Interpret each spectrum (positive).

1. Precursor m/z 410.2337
105.034   2 C7H5O+, 106.030   1, 107.086   1, 113.097   1, 122.060   5 C7H8NO+, 133.101   1, 135.117   1, 148.040   33 C8H6NO2+, 149.043   2, 149.133   1, 190.051   2 C10H8NO3+, 202.051   38 C11H8NO3+, 203.055   8, 251.117   1, 271.171   2 C18H23O2+ (C7H9NO2 lost), 289.181   1, 301.117   1, 306.247   1, 324.255   1, 376.167   1, 392.222   1, 410.234   100 precursor
ID: [M+H]+ of C25H31NO4; a weak lead is deacetylpyripyropene E, CC12CCC3C(C)(C)C(O)CCC3(C)C1Cc1c(cc(-c3cccnc3)oc1=O)O2 or something close to it. RT = 4.2 min.
Candidates for C25H31NO4 [M+H]+, with the chance of each: 0.41 deacetylpyripyropene E, CC12CCC3C(C)(C)C(O)CCC3(C)C1Cc1c(cc(-c3cccnc3)oc1=O)O2; 0.16 CC(=CCc1c(O)cc(-c2cccnc2)oc1=O)CCC=C(C)CCC1OC1(C)C; 0.43 other

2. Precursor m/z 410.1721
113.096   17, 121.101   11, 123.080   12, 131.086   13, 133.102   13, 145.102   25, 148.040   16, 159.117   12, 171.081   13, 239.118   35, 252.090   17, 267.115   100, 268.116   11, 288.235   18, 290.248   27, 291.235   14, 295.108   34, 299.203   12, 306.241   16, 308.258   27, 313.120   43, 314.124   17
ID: Tentative formulas, best first: C22H24N3O5+ 0.56. If right, neutral C22H23N3O5, [M+H]+. Assuming C22H24N3O5+: main product ions: 313.120 C17H17N2O4+, 295.108 C17H15N2O3+, 267.115 C16H15N2O2+, 239.118 C15H15N2O+, 171.081 C12H11O+, 159.117 C12H15+, 148.040 C8H6NO2+, 145.102 C11H13+, 133.102 C10H13+, 131.086 C10H11+, 121.101 C9H13+, 113.096 C7H13O+. RT = 4.5 min

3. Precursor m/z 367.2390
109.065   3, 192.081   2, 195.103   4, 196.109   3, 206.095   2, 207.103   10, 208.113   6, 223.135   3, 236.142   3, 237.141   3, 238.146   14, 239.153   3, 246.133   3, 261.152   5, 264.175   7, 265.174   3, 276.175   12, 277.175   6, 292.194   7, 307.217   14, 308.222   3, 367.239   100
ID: Mass differences fit C2H4O2 to 307.217, C3H9NO2 to 276.175. By mass alone: 109.065 C7H9O+. RT = 4.5 min

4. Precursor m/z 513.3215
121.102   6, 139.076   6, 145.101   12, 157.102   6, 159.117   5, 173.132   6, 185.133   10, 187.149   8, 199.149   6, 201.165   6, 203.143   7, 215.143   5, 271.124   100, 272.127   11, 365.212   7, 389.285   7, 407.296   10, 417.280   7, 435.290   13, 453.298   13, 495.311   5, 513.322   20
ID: Tentative composition C31H45O6+. Much of the strong signal is not assigned to this ion. RT = 4.7 min

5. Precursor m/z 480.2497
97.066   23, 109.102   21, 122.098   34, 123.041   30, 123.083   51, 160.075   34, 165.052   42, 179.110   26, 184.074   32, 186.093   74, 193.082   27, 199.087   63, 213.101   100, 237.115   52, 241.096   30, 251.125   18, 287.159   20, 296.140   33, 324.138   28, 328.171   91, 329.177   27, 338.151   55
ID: By mass alone: 109.102 C8H13+. RT = 4.7 min

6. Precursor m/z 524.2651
107.086   3, 109.104   3, 119.087   2, 122.059   4, 122.101   2, 123.082   3, 133.101   6 C10H13+, 148.039   19 C8H6NO2+, 149.042   2, 159.117   3 C12H15+, 184.074   2, 189.165   10 C14H21+, 190.050   4 C10H8NO3+, 190.168   2, 201.165   4 C15H21+, 202.051   74 C11H8NO3+, 203.053   13, 204.057   2, 223.095   2, 269.152   2, 390.208   2, 524.265   100 precursor
ID: [M+H]+ of C30H37NO7; a weak lead is Pyripyropene R, CCC(=O)OC1CCC2(C)C3Cc4c(cc(-c5cccnc5)oc4=O)OC3(C)CCC2C1(C)COC(C)=O or something close to it. Class: Steroids and steroid derivatives. RT = 4.8 min.
Candidates for C30H37NO7 [M+H]+, with the chance of each: 0.24 Pyripyropene R, CCC(=O)OC1CCC2(C)C3Cc4c(cc(-c5cccnc5)oc4=O)OC3(C)CCC2C1(C)COC(C)=O; 0.10 Pyripyropene P, CCC(=O)OCC1(C)C(OC(C)=O)CCC2(C)C3Cc4c(cc(-c5cccnc5)oc4=O)OC3(C)CCC12; 0.66 other

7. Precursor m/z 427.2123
79.056   11, 81.071   11 C6H9+, 91.055   100 C7H7+, 93.071   13 C7H9+, 103.056   13, 105.070   24 C8H9+, 107.086   46 C8H11+, 109.065   25 C7H9O+, 117.071   10 C9H9+, 123.081   9, 125.096   37 C8H13O+, 129.071   16 C10H9+, 131.050   65 C9H7O+, 131.086   9 C10H11+, 143.085   21 C11H11+, 145.102   30 C11H13+, 149.059   14 C9H9O2+, 153.091   14 C9H13O2+, 155.087   14 C12H11+, 157.103   20, 171.094   10, 269.191   17 C19H25O+ (C6H6O5 lost)
ID: C25H31O6+; most likely C25H30O6 as [M+H]+. No structure assigned. RT = 4.8 min

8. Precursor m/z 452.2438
106.029   3, 107.086   2, 121.102   2, 122.060   3, 135.118   5 C10H15+, 148.040   29 C8H6NO2+, 149.044   2, 190.050   3, 191.180   9 C14H23+, 202.051   91 C11H8NO3+, 203.054   12, 271.169   3, 392.224   3, 452.244   100 precursor
ID: Tentatively GERI-BP001, CC(=O)OC1CCC2(C)C3Cc4c(cc(-c5cccnc5)oc4=O)OC3(C)CCC2C1(C)C (C27H33NO5, [M+H]+). Class: Naphthopyrans. RT = 5.0 min.
Candidates for C27H33NO5 [M+H]+, with the chance of each: 0.64 GERI-BP001, CC(=O)OC1CCC2(C)C3Cc4c(cc(-c5cccnc5)oc4=O)OC3(C)CCC2C1(C)C; 0.04 COC(=O)C1CCC2(C)C3Cc4c(cc(-c5cccnc5)oc4=O)OC3(C)CCC2C1(C)C; 0.32 other

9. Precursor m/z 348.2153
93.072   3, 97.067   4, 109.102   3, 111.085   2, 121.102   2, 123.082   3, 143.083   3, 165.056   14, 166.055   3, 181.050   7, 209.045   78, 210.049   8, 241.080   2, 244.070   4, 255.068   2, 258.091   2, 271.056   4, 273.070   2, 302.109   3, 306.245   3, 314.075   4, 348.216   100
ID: Composition C18H31NNaO4+; not identified further. Another ion of the same compound would help confirm this. RT = 5.3 min

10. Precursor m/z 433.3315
107.086   2, 113.060   3, 133.102   3, 135.118   4, 145.102   3, 147.117   8 C11H15+, 159.117   4 C12H15+, 161.133   46 C12H17+, 162.136   6, 163.114   3, 173.132   5 C13H17+, 255.212   40 C19H27+ (C8H18O4 lost), 256.215   7, 269.189   3, 270.195   3, 271.207   5 C19H27O+ (C8H18O3 lost), 273.222   100 C19H29O+ (C8H16O3 lost), 274.226   17, 357.277   4, 415.321   10 C27H43O3+ (H2O lost), 416.324   4, 433.330   4 precursor
ID: [M+H]+ of C27H44O4; a weak lead is Barbourgenin, CC1C2C(CC3C4CCC5CC(O)CCC5(C)C4CCC32C)OC12CCC(CO)CO2 or something close to it. RT = 5.3 min

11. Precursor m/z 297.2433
69.070   27 C5H9+, 79.056   45, 81.071   71, 83.086   55 C6H11+, 91.055   37 C7H7+, 93.070   47 C7H9+, 95.086   87 C7H11+, 97.065   22 C6H9O+, 97.101   100 C7H13+, 107.086   79 C8H11+ (C10H22O3 lost), 109.101   74 C8H13+ (C10H20O3 lost), 111.081   27 C7H11O+ (C11H22O2 lost), 119.085   30, 121.101   39 C9H13+ (C9H20O3 lost), 123.082   29, 123.118   37 C9H15+ (C9H18O3 lost), 125.097   66 C8H13O+ (C10H20O2 lost), 135.079   28, 135.118   72 C10H15+ (C8H18O3 lost), 147.119   22, 149.132   24, 153.127   44 C10H17O+ (C8H16O2 lost)
ID: Tentatively the lipid FA 18:2;O (C18H32O3, [M+H]+). RT = 5.4 min

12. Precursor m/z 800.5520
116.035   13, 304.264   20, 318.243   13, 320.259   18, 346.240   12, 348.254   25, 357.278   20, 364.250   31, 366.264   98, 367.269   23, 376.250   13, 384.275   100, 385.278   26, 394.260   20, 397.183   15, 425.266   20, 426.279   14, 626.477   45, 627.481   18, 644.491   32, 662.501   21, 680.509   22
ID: By mass alone: 116.035 C4H6NO3+. RT = 5.4 min

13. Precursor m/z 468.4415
85.066   2, 102.092   15 C5H12NO+, 123.118   4 C9H15+, 133.087   3, 311.295   63 C20H39O2+ (C9H19NO lost), 312.300   13, 328.322   15 C20H42NO2+ (C9H16O lost), 329.326   5, 368.354   100 C23H46NO2+ (C6H12O lost), 369.357   27, 370.361   4, 468.442   52 precursor
ID: [M+H]+ of C29H57NO3; a weak lead is CCCCCCCCCCCCCCCCCC(=O)OCCN1C(C)(C)CC(O)CC1(C)C or something close to it. Class: Fatty Acyls. RT = 5.5 min.
Candidates for C29H57NO3 [M+H]+, with the chance of each: 0.63 CCCCCCCCCCCCCCCCCC(=O)OCCN1C(C)(C)CC(O)CC1(C)C; 0.37 other

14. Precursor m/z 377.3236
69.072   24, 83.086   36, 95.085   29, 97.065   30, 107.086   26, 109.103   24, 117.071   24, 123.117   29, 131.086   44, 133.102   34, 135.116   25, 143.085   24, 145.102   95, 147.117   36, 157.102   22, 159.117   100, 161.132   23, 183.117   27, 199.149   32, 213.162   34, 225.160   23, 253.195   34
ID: By mass alone: 159.117 C12H15+, 157.102 C12H13+, 145.102 C11H13+, 133.102 C10H13+, 131.086 C10H11+, 123.117 C9H15+, 117.071 C9H9+, 107.086 C8H11+, 97.065 C6H9O+, 83.086 C6H11+. RT = 5.6 min

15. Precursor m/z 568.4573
81.070   3, 102.092   9 C5H12NO+, 123.117   18 C9H15+, 124.120   2, 311.296   32 C20H39O2+, 312.298   6, 328.322   2, 368.354   100 C23H46NO2+, 369.357   28, 370.359   3, 394.369   6 C25H48NO2+ (C8H14O4 lost), 568.458   24 precursor
ID: C33H62NO6+; most likely C33H61NO6 as [M+H]+. No structure assigned. RT = 5.6 min.
Candidates for C33H61NO6 [M+H]+, with the chance of each: 0.21 CCCCCCCCCCCCCCCCCC(=O)OCCN1C(C)(C)CC(OC(=O)CCC(=O)O)CC1(C)C (in silico); 0.79 other

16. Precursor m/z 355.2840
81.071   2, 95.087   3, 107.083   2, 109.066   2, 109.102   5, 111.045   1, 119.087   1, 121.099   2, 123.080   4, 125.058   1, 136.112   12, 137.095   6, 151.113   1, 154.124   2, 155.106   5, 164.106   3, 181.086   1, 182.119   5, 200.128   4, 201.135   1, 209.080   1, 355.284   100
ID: Tentative composition C21H39O4+. This scan alone may not settle the call. RT = 5.6 min

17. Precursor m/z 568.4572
101.025   2, 102.092   10 C5H12NO+, 123.117   17 C9H15+, 129.055   3, 170.155   4, 195.102   2, 222.129   2, 280.167   3, 283.263   28 C18H35O2+, 284.266   5, 300.291   3, 311.296   2, 340.322   100 C21H42NO2+, 341.326   21, 342.331   3, 366.336   4, 368.354   8 C23H46NO2+, 568.459   19 precursor
ID: C33H62NO6+; most likely C33H61NO6 as [M+H]+. No structure assigned. This scan alone may not settle the call. RT = 5.7 min.
Candidates for C33H61NO6 [M+H]+, with the chance of each: 0.15 CCCCCCCCCCCCCCCCCC(=O)OCCN1C(C)(C)CC(OC(=O)CCC(=O)O)CC1(C)C (in silico); 0.85 other

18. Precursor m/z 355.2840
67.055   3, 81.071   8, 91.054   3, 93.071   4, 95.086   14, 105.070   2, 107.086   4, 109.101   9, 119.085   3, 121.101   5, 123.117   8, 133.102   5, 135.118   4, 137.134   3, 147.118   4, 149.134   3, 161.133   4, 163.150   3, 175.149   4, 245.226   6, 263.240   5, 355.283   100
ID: By mass alone: 147.118 C11H15+, 135.118 C10H15+, 133.102 C10H13+, 123.117 C9H15+, 121.101 C9H13+, 109.101 C8H13+, 107.086 C8H11+, 105.070 C8H9+, 95.086 C7H11+, 93.071 C7H9+, 91.054 C7H7+, 81.071 C6H9+, 67.055 C5H7+. RT = 5.7 min

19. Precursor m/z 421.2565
97.065   5 C6H9O+, 107.050   4 C7H7O+, 109.102   4 C8H13+, 121.103   3, 123.043   3, 123.082   4, 123.116   3, 125.060   29 C7H9O2+, 135.044   17 C8H7O2+, 135.116   3, 153.055   72 C8H9O3+, 154.059   8, 171.065   59 C8H11O4+, 172.068   7, 227.130   8, 249.111   9 C12H18NaO4+ (C10H20O2 lost), 309.133   23 C14H22NaO6+ (C8H16 lost), 310.132   3, 361.235   16 C20H34NaO4+ (C2H4O2 lost), 362.247   3, 380.385   3, 421.257   100 precursor
ID: Tentative composition C22H38NaO6+. RT = 6.1 min

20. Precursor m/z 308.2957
72.045   100 C3H6NO+, 81.070   10 C6H9+, 83.086   14 C6H11+, 93.073   9, 95.086   17 C7H11+, 97.064   7 C6H9O+, 100.077   7 C5H10NO+, 109.102   16 C8H13+ (C12H25NO lost), 111.115   7, 114.091   29 C6H12NO+ (C14H26 lost), 123.079   15, 128.107   38 C7H14NO+ (C13H24 lost), 133.101   10 C10H13+ (C10H25NO lost), 140.108   8 C8H14NO+ (C12H24 lost), 142.122   32, 154.123   11 C9H16NO+ (C11H22 lost), 156.139   21 C9H18NO+ (C11H20 lost), 170.156   17, 196.168   9, 212.204   9, 226.217   15 C14H28NO+ (C6H10 lost), 308.297   34 precursor
ID: Tentatively the lipid FA 18:2 amide of dimethylamine (C20H37NO, [M+H]+). RT = 6.2 min

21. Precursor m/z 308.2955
72.046   100 C3H6NO+, 81.070   23 C6H9+, 83.086   11 C6H11+, 95.086   36 C7H11+, 100.075   23 C5H10NO+, 107.086   18 C8H11+, 109.103   22, 114.092   34 C6H12NO+ (C14H26 lost), 121.101   18 C9H13+ (C11H25NO lost), 123.081   37, 123.117   11 C9H15+ (C11H23NO lost), 128.108   19 C7H14NO+ (C13H24 lost), 142.121   37, 145.102   13 C11H13+ (C9H25NO lost), 154.125   21, 156.138   16 C9H18NO+ (C11H20 lost), 170.152   19, 184.171   10 C11H22NO+ (C9H16 lost), 228.233   16 C14H30NO+ (C6H8 lost), 238.145   12, 251.130   14, 308.295   47 precursor
ID: Tentatively the lipid FA 18:2 amide of dimethylamine (C20H37NO, [M+H]+). RT = 6.3 min

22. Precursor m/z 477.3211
117.070   8 C9H9+, 123.082   7, 129.070   6 C10H9+, 159.082   7 C11H11O+, 167.088   7, 181.102   38 C14H13+, 183.116   14, 199.113   27 C14H15O+, 200.117   8, 209.095   12, 211.076   100 C14H11O2+, 212.079   17, 227.108   40 C15H15O2+, 228.108   6, 245.119   19 C15H17O3+, 246.117   6, 253.194   10, 255.102   91 C16H15O3+, 256.102   23, 273.112   6, 285.222   11 C20H29O+ (C8H16O5 lost), 475.342   6
ID: C28H45O6+; most likely C28H44O6 as [M+H]+. No structure assigned. RT = 6.4 min

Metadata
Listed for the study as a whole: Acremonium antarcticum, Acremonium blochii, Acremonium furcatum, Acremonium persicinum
MS platform: impact HD
Preparation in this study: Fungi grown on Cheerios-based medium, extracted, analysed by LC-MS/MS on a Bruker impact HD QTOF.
Medium: Cheerios-based medium
Method: LC-MS/MS, Bruker impact HD
Project: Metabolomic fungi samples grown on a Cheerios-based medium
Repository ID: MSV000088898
